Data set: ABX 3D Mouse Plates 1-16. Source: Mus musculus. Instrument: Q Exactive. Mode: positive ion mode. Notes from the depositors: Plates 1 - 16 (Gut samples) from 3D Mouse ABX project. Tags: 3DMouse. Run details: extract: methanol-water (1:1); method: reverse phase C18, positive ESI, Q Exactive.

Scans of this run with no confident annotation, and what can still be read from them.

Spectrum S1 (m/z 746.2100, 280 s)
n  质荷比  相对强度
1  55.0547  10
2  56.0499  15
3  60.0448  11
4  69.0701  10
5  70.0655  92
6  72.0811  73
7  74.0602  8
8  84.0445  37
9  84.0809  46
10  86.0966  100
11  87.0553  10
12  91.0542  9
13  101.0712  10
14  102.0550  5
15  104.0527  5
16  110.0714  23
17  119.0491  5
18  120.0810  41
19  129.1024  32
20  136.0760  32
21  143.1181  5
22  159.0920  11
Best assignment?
Candidate ion formulas, none certain: C26H40N3O22+ (98% of fragment height). Small ions: 159.0920 C10H11N2+, 143.1181 C7H15N2O+, 136.0760 C8H10NO+, 129.1024 C6H13N2O+, 120.0810 C8H10N+, 110.0714 C5H8N3+, 101.0712 C4H9N2O+, 91.0542 C7H7+, 87.0553 C3H7N2O+, 86.0966 C5H12N+, 84.0809 C5H10N+, 84.0445 C4H6NO+, 74.0602 C3H8NO+, 72.0811 C4H10N+, 70.0655 C4H8N+, 69.0701 C5H9+, 60.0448 C2H6NO+, 56.0499 C3H6N+, 55.0547 C4H7+. Often a marker: 136.0760 (tyrosine immonium), 120.0810 (phenylalanine immonium), 110.0714 (histidine immonium); isomers are possible.

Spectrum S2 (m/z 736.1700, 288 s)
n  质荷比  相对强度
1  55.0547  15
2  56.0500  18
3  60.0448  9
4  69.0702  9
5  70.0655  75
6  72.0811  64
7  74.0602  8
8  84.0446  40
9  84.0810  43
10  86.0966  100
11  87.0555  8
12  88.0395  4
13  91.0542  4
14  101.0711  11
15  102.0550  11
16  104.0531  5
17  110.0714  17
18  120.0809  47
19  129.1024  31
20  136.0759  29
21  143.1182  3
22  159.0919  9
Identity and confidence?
Small ions: 159.0919 C10H11N2+, 136.0759 C8H10NO+, 129.1024 C6H13N2O+, 120.0809 C8H10N+, 110.0714 C5H8N3+, 102.0550 C4H8NO2+, 101.0711 C4H9N2O+, 87.0555 C3H7N2O+, 86.0966 C5H12N+, 84.0810 C5H10N+, 84.0446 C4H6NO+, 74.0602 C3H8NO+, 72.0811 C4H10N+, 70.0655 C4H8N+, 69.0702 C5H9+, 60.0448 C2H6NO+, 56.0500 C3H6N+, 55.0547 C4H7+. Often a marker: 136.0759 (tyrosine immonium), 120.0809 (phenylalanine immonium), 110.0714 (histidine immonium); isomers are possible.

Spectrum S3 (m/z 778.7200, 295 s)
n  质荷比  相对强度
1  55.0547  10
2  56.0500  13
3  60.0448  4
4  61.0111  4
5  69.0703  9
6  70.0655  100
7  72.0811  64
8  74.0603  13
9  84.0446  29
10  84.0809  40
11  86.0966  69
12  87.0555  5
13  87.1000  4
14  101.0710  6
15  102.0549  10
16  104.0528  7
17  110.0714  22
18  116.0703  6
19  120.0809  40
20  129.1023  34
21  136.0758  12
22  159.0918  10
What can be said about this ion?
Small ions: 159.0918 C10H11N2+, 136.0758 C8H10NO+, 129.1023 C6H13N2O+, 120.0809 C8H10N+, 116.0703 C5H10NO2+, 110.0714 C5H8N3+, 102.0549 C4H8NO2+, 101.0710 C4H9N2O+, 87.0555 C3H7N2O+, 86.0966 C5H12N+, 84.0809 C5H10N+, 84.0446 C4H6NO+, 74.0603 C3H8NO+, 72.0811 C4H10N+, 70.0655 C4H8N+, 69.0703 C5H9+, 56.0500 C3H6N+, 55.0547 C4H7+. Often a marker: 120.0809 (phenylalanine immonium), 110.0714 (histidine immonium), 86.0966 (leucine or isoleucine immonium); isomers are possible.

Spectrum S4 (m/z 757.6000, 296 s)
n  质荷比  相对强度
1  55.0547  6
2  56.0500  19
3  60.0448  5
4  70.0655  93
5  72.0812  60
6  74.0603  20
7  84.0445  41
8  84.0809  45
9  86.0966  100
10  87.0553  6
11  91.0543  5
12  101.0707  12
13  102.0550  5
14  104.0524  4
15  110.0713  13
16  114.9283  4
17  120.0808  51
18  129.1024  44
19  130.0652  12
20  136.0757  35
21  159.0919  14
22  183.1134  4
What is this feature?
Small ions: 159.0919 C10H11N2+, 136.0757 C8H10NO+, 130.0652 C9H8N+, 129.1024 C6H13N2O+, 120.0808 C8H10N+, 110.0713 C5H8N3+, 101.0707 C4H9N2O+, 87.0553 C3H7N2O+, 86.0966 C5H12N+, 84.0809 C5H10N+, 84.0445 C4H6NO+, 74.0603 C3H8NO+, 72.0812 C4H10N+, 70.0655 C4H8N+, 60.0448 C2H6NO+, 56.0500 C3H6N+, 55.0547 C4H7+. Often a marker: 136.0757 (tyrosine immonium), 120.0808 (phenylalanine immonium), 86.0966 (leucine or isoleucine immonium); isomers are possible.

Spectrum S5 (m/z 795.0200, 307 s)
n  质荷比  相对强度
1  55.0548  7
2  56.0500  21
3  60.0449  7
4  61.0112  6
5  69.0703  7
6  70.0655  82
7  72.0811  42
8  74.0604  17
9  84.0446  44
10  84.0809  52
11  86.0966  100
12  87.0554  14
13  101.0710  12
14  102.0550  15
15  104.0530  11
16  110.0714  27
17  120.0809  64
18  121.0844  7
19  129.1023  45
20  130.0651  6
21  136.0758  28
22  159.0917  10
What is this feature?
Small ions: 159.0917 C10H11N2+, 136.0758 C8H10NO+, 130.0651 C9H8N+, 129.1023 C6H13N2O+, 120.0809 C8H10N+, 110.0714 C5H8N3+, 102.0550 C4H8NO2+, 101.0710 C4H9N2O+, 87.0554 C3H7N2O+, 86.0966 C5H12N+, 84.0809 C5H10N+, 84.0446 C4H6NO+, 74.0604 C3H8NO+, 72.0811 C4H10N+, 70.0655 C4H8N+, 69.0703 C5H9+, 60.0449 C2H6NO+, 56.0500 C3H6N+, 55.0548 C4H7+. Often a marker: 136.0758 (tyrosine immonium), 120.0809 (phenylalanine immonium), 110.0714 (histidine immonium); isomers are possible.

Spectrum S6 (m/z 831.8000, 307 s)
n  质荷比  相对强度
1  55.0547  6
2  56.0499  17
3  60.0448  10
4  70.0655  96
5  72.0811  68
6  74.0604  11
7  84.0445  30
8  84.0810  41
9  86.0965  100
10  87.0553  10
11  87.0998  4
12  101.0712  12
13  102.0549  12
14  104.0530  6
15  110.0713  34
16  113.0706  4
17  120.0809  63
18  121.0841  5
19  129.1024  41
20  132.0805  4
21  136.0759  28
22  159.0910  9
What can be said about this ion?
Small ions: 136.0759 C8H10NO+, 129.1024 C6H13N2O+, 120.0809 C8H10N+, 110.0713 C5H8N3+, 102.0549 C4H8NO2+, 101.0712 C4H9N2O+, 87.0553 C3H7N2O+, 86.0965 C5H12N+, 84.0810 C5H10N+, 84.0445 C4H6NO+, 74.0604 C3H8NO+, 72.0811 C4H10N+, 70.0655 C4H8N+, 60.0448 C2H6NO+, 56.0499 C3H6N+, 55.0547 C4H7+. Often a marker: 136.0759 (tyrosine immonium), 120.0809 (phenylalanine immonium), 110.0713 (histidine immonium); isomers are possible.

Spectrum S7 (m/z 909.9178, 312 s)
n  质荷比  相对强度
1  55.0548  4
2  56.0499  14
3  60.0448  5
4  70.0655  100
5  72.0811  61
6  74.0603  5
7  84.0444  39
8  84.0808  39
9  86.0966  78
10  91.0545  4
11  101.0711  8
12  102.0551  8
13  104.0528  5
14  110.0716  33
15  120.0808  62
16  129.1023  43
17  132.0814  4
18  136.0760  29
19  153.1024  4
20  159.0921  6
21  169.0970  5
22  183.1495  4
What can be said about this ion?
Small ions: 159.0921 C10H11N2+, 136.0760 C8H10NO+, 129.1023 C6H13N2O+, 120.0808 C8H10N+, 110.0716 C5H8N3+, 102.0551 C4H8NO2+, 101.0711 C4H9N2O+, 86.0966 C5H12N+, 84.0808 C5H10N+, 84.0444 C4H6NO+, 74.0603 C3H8NO+, 72.0811 C4H10N+, 70.0655 C4H8N+, 60.0448 C2H6NO+, 56.0499 C3H6N+. Often a marker: 136.0760 (tyrosine immonium), 120.0808 (phenylalanine immonium), 110.0716 (histidine immonium); isomers are possible.

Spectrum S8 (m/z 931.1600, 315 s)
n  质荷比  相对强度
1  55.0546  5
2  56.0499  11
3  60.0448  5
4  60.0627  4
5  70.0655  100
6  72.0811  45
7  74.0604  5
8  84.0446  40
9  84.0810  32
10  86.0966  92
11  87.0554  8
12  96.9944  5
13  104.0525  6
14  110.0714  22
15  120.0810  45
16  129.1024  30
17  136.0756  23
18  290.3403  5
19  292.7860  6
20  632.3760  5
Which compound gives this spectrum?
Small ions: 136.0756 C8H10NO+, 129.1024 C6H13N2O+, 120.0810 C8H10N+, 110.0714 C5H8N3+, 87.0554 C3H7N2O+, 86.0966 C5H12N+, 84.0810 C5H10N+, 84.0446 C4H6NO+, 74.0604 C3H8NO+, 72.0811 C4H10N+, 70.0655 C4H8N+, 56.0499 C3H6N+. Often a marker: 136.0756 (tyrosine immonium), 120.0810 (phenylalanine immonium), 110.0714 (histidine immonium); isomers are possible.

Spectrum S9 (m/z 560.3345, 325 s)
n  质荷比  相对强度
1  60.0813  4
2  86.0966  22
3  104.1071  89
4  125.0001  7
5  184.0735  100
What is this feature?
Candidate ion formulas, none certain: C28H51NO8P+ (100% of fragment height); C33H47NNaO5+ (100% of fragment height). If right, neutral C28H50NO8P, [M+H]+. Under C28H51NO8P+: peaks explained: 184.0735 C5H15NO4P+, 125.0001 C2H6O4P+, 104.1071 C5H14NO+, 86.0966 C5H12N+, 60.0813 C3H10N+.

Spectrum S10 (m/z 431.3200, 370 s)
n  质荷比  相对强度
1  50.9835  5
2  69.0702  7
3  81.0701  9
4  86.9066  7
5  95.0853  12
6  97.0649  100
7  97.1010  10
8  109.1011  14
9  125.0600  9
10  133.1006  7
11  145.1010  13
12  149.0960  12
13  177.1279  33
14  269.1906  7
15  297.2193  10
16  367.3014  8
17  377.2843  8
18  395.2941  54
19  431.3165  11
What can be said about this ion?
Small ions: 149.0960 C10H13O+, 145.1010 C11H13+, 125.0600 C7H9O2+, 109.1011 C8H13+, 97.1010 C7H13+, 97.0649 C6H9O+, 95.0853 C7H11+, 81.0701 C6H9+, 69.0702 C5H9+.

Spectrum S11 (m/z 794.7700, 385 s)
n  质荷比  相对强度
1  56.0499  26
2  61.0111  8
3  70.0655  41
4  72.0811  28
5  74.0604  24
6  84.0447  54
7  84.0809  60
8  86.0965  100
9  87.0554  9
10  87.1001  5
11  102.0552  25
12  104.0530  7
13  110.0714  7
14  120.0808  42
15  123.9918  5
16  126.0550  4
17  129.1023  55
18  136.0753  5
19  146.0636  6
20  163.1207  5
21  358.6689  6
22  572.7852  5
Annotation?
Small ions: 129.1023 C6H13N2O+, 120.0808 C8H10N+, 110.0714 C5H8N3+, 102.0552 C4H8NO2+, 87.0554 C3H7N2O+, 86.0965 C5H12N+, 84.0809 C5H10N+, 84.0447 C4H6NO+, 74.0604 C3H8NO+, 72.0811 C4H10N+, 70.0655 C4H8N+, 56.0499 C3H6N+. Often a marker: 120.0808 (phenylalanine immonium), 86.0965 (leucine or isoleucine immonium), 84.0809 (lysine or pipecolate immonium); isomers are possible.

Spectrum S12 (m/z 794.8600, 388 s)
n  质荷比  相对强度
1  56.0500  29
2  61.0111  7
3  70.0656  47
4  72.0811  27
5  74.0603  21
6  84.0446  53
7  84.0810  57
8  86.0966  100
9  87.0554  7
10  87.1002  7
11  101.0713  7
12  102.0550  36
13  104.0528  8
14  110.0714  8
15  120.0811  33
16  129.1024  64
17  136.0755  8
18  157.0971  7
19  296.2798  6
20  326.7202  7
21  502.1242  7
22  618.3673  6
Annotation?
Small ions: 157.0971 C7H13N2O2+, 136.0755 C8H10NO+, 129.1024 C6H13N2O+, 120.0811 C8H10N+, 110.0714 C5H8N3+, 102.0550 C4H8NO2+, 101.0713 C4H9N2O+, 87.0554 C3H7N2O+, 86.0966 C5H12N+, 84.0810 C5H10N+, 84.0446 C4H6NO+, 74.0603 C3H8NO+, 72.0811 C4H10N+, 70.0656 C4H8N+, 56.0500 C3H6N+. Often a marker: 120.0811 (phenylalanine immonium), 86.0966 (leucine or isoleucine immonium), 84.0810 (lysine or pipecolate immonium); isomers are possible.

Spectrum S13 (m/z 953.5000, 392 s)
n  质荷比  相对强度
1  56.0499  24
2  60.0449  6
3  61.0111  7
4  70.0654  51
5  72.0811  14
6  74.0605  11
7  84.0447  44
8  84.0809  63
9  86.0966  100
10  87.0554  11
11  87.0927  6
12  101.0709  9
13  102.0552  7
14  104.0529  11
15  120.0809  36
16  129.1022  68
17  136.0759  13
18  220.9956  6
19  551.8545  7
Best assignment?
Small ions: 136.0759 C8H10NO+, 129.1022 C6H13N2O+, 120.0809 C8H10N+, 102.0552 C4H8NO2+, 101.0709 C4H9N2O+, 87.0554 C3H7N2O+, 86.0966 C5H12N+, 84.0809 C5H10N+, 84.0447 C4H6NO+, 74.0605 C3H8NO+, 72.0811 C4H10N+, 70.0654 C4H8N+, 60.0449 C2H6NO+, 56.0499 C3H6N+. Often a marker: 120.0809 (phenylalanine immonium), 86.0966 (leucine or isoleucine immonium), 84.0809 (lysine or pipecolate immonium); isomers are possible.

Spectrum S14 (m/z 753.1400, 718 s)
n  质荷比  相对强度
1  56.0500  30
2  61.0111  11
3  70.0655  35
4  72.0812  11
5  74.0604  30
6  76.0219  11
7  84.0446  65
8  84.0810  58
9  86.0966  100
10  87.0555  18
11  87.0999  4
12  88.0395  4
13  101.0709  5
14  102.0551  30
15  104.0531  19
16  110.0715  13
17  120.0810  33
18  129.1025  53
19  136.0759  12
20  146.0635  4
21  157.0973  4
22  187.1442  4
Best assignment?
Small ions: 136.0759 C8H10NO+, 129.1025 C6H13N2O+, 120.0810 C8H10N+, 110.0715 C5H8N3+, 102.0551 C4H8NO2+, 87.0555 C3H7N2O+, 86.0966 C5H12N+, 84.0810 C5H10N+, 84.0446 C4H6NO+, 74.0604 C3H8NO+, 72.0812 C4H10N+, 70.0655 C4H8N+, 56.0500 C3H6N+. Often a marker: 120.0810 (phenylalanine immonium), 86.0966 (leucine or isoleucine immonium), 84.0810 (lysine or pipecolate immonium); isomers are possible.

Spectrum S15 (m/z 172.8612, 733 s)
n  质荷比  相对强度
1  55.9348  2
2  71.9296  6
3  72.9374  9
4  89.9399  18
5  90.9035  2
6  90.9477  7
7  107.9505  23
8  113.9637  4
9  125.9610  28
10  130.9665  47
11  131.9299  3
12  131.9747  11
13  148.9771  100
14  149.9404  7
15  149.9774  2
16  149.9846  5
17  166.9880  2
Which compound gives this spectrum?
Reads as inorganic or metal-containing ion. Confidence 0.80.

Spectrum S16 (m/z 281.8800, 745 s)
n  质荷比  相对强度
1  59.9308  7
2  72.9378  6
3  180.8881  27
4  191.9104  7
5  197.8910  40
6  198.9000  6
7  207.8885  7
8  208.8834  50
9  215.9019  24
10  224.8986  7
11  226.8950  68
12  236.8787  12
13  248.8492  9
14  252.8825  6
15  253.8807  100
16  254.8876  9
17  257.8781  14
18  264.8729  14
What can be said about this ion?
Reads as inorganic or metal-containing ion. Confidence 0.80.
